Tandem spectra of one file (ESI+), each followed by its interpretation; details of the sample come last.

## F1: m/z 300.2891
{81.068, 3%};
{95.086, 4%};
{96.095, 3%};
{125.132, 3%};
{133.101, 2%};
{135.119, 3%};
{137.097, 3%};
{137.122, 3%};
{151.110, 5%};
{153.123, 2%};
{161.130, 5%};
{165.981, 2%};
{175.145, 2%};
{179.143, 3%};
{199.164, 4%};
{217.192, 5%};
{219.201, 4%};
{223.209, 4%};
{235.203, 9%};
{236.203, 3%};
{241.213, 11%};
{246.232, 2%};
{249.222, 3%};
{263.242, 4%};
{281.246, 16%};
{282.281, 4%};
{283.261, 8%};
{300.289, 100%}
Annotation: Ion formula probably C18H38NO2+. tR 404 s.

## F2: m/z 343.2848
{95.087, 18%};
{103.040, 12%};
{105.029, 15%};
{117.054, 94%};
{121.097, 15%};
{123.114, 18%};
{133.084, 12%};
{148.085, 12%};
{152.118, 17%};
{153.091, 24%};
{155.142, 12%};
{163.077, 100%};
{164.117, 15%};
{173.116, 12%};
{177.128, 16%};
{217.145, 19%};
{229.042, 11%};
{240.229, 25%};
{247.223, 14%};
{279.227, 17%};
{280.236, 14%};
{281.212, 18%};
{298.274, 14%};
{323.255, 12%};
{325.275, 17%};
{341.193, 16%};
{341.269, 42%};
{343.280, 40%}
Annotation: Ion formula probably C20H39O4+. This scan alone may not settle the call. tR 386 s.

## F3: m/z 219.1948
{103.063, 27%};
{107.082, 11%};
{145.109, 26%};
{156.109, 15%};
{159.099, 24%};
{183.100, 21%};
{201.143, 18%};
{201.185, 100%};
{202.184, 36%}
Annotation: C12H27O3+; most likely C12H26O3 as [M+H]+. No structure assigned. Some main peaks are unassigned, so the spectrum may be mixed. tR 378 s.

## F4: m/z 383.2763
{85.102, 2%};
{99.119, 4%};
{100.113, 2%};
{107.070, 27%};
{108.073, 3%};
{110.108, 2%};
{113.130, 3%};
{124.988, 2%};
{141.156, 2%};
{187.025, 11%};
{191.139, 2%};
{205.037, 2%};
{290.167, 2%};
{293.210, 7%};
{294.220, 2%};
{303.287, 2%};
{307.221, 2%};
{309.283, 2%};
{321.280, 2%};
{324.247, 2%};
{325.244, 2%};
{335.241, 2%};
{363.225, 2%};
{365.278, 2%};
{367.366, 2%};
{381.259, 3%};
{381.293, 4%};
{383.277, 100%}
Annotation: Fragments with one fitting formula: 107.070 C4H11O3+, 85.102 C6H13+. tR 393 s.

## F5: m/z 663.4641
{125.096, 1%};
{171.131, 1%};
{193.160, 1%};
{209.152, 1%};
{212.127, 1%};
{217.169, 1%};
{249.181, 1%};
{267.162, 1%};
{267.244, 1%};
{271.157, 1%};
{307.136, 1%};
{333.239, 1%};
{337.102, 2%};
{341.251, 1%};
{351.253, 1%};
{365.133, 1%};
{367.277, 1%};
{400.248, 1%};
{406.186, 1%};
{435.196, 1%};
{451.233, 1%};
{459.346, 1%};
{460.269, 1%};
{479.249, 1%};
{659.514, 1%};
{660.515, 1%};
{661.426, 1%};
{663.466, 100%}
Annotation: Ion formula probably C33H68NaO11+. This ion alone may not settle the call. tR 398 s.

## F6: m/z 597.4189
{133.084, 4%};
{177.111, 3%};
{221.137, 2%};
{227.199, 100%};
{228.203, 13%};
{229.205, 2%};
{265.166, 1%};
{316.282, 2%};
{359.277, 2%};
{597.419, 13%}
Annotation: Likely CCCCCCCCCCCC(=O)OCCOCCOCCOCCOCCOCCOCCOCCOCCO or a close isomer (C30H60O11, [M+H]+). tR 380 s.
Fragment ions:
  597.419: C30H61O11+ (precursor)
  227.199: C14H27O2+
  133.084: C6H13O3+
Ranked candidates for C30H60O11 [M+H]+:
  70% CCCCCCCCCCCC(=O)OCCOCCOCCOCCOCCOCCOCCOCCOCCO
  30% none of these

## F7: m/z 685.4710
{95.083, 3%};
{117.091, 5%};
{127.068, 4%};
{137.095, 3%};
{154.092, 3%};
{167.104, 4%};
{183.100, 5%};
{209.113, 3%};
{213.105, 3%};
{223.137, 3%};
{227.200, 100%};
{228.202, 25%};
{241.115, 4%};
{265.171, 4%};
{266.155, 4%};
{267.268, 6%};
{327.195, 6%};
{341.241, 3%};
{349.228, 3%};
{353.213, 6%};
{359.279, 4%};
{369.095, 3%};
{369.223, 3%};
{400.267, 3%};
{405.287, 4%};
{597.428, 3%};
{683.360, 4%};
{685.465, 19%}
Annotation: Ion formula probably C34H69O13+. tR 380 s.
Fragment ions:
  685.465: C34H69O13+ (precursor)
  353.213: C23H29O3+
  327.195: C21H27O3+
  267.268: C18H35O+
  227.200: C14H27O2+
  183.100: C10H15O3+
  117.091: C6H13O2+
Ranked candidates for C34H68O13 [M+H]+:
  20% CCCCCCCCCCCC(=O)OCCOCCOCCOCCOCCOCCOCCOCCOCCOCCOCCO
  80% none of these

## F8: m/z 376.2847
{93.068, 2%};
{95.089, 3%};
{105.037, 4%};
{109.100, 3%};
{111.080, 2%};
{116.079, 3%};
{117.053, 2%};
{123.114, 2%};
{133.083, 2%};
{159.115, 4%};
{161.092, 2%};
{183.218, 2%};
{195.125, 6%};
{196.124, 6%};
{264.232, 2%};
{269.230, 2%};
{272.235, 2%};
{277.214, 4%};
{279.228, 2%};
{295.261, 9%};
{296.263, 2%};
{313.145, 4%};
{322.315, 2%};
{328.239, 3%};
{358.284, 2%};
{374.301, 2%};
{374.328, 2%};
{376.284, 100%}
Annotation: Ion formula probably C23H38NO3+. tR 411 s.

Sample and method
Source: Homo sapiens
Acquired on: maXis
Preparation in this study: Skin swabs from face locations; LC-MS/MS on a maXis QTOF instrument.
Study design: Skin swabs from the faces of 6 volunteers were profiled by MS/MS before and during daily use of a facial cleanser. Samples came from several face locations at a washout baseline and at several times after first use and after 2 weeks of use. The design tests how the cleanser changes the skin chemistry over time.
Sample: treatment: Colgate facial cleanser; time: day 1, 8 hours after first use; material: facial skin swab
Dataset: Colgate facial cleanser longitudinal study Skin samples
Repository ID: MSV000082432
